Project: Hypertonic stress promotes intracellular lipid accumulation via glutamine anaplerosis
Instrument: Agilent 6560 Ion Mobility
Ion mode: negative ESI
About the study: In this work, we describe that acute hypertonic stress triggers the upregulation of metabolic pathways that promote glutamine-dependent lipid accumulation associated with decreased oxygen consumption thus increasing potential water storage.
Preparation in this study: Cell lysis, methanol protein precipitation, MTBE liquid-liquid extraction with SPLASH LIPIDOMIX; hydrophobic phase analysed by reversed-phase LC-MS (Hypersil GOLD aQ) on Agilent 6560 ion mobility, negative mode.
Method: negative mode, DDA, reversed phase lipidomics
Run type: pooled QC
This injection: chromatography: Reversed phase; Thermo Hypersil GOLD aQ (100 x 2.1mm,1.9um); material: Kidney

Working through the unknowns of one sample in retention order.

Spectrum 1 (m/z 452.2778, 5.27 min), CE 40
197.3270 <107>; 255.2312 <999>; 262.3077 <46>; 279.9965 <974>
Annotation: Tentatively the lipid LPE 16:0 (C21H44NO7P, [M-H]-). Some main peaks are unassigned, so the spectrum may be mixed.

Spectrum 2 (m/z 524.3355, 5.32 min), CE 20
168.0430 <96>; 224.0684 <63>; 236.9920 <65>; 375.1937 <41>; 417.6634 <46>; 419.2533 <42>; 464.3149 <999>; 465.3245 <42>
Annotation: Ion formula probably C25H51NO8P-. This scan alone may not settle the call.
Assigned peaks: 168.0430 = C4H11NO4P- | 224.0684 = C7H15NO5P- | 464.3149 = C23H47NO6P-

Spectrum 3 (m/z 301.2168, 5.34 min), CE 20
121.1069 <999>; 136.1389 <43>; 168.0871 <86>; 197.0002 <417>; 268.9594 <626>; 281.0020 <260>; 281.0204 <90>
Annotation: Ion formula probably C20H29O2-. Some main peaks are unassigned, so the spectrum may be mixed.

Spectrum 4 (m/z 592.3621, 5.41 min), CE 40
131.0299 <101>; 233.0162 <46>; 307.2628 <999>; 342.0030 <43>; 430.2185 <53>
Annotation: Tentatively the lipid LPC 20:2 (C28H54NO7P, [M+HCOO]-).
Assigned peaks: 307.2628 = C20H35O2- | 430.2185 = C17H37NO9P-

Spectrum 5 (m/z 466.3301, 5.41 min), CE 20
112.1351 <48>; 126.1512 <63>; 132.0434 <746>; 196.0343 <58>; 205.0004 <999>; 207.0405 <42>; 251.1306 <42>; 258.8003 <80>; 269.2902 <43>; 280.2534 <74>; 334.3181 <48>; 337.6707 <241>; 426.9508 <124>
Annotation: The ion is C23H49NO6P-. This ion alone may not settle the call.

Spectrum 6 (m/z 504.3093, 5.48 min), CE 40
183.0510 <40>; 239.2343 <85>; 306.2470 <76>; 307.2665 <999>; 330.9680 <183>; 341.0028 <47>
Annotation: The ion is C25H47NO7P-. This scan alone may not settle the call.

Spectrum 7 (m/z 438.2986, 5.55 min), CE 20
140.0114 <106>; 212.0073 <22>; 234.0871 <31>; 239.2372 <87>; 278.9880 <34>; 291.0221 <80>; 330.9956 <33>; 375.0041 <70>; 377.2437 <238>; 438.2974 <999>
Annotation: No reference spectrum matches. Candidate ion formulas, none certain: C21H45NO6P-, score 0.75. Top candidate: [M-H]- of C21H46NO6P. Under C21H45NO6P-: assigned ions: 377.2437 C19H38O5P-, 239.2372 C16H31O-, 140.0114 C2H7NO4P-.

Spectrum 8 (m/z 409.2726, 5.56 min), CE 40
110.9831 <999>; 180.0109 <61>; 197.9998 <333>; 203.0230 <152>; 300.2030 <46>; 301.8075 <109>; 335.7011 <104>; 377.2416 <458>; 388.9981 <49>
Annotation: Ion formula probably C20H42O6P-. Some main peaks are unassigned, so the spectrum may be mixed.

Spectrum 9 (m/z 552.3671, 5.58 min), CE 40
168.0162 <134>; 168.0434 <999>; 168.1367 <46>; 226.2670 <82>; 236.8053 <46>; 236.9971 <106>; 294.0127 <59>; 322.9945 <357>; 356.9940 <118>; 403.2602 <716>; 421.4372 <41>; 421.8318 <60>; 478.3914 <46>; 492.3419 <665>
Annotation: Ion formula probably C27H55NO8P-.
Assigned peaks: 168.0434 = C4H11NO4P- | 403.2602 = C21H40O5P-

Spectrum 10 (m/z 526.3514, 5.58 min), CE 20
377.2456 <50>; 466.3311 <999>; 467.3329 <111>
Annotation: Likely formula C24H52NO6P ([M+HCOO]-, ion C25H53NO8P-).

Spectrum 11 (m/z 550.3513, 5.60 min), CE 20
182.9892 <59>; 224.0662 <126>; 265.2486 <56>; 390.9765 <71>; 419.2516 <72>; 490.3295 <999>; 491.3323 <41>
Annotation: Ion formula probably C27H53NO8P-. This scan alone may not settle the call.
Assigned peaks: 490.3295 = C25H49NO6P-

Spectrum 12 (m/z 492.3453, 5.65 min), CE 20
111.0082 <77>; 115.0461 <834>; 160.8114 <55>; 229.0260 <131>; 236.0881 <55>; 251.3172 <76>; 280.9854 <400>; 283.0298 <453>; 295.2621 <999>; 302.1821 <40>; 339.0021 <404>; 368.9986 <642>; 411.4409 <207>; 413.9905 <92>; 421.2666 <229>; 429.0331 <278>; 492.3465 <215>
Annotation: Ion formula probably C25H51NO6P-. This ion alone may not settle the call. Some main peaks are unassigned, so the spectrum may be mixed.

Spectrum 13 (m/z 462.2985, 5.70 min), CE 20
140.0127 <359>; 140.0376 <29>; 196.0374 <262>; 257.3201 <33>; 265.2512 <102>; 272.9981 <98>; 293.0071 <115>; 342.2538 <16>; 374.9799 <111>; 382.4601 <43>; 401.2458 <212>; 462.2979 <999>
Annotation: Ion formula probably C23H45NO6P-. This scan alone may not settle the call.

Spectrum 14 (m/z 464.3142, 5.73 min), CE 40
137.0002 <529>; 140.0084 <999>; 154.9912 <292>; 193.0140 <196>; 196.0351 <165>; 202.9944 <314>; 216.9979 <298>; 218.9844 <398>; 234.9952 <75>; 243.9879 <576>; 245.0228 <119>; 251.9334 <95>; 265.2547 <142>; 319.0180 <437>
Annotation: Ion formula probably C23H47NO6P-.

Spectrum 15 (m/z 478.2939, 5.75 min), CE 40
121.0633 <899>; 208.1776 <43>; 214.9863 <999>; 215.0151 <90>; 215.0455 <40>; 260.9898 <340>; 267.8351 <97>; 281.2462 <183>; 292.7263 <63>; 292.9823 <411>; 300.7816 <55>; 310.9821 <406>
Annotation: The ion is C23H45NO7P-. This scan alone may not settle the call. Some main peaks are unassigned, so the spectrum may be mixed.

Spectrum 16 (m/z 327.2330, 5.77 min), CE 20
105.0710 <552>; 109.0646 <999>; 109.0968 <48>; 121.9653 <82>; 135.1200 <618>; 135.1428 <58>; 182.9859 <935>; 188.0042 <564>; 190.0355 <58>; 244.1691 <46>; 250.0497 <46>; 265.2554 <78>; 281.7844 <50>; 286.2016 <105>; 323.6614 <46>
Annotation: Ion formula probably C22H31O2-. Some main peaks are unassigned, so the spectrum may be mixed.
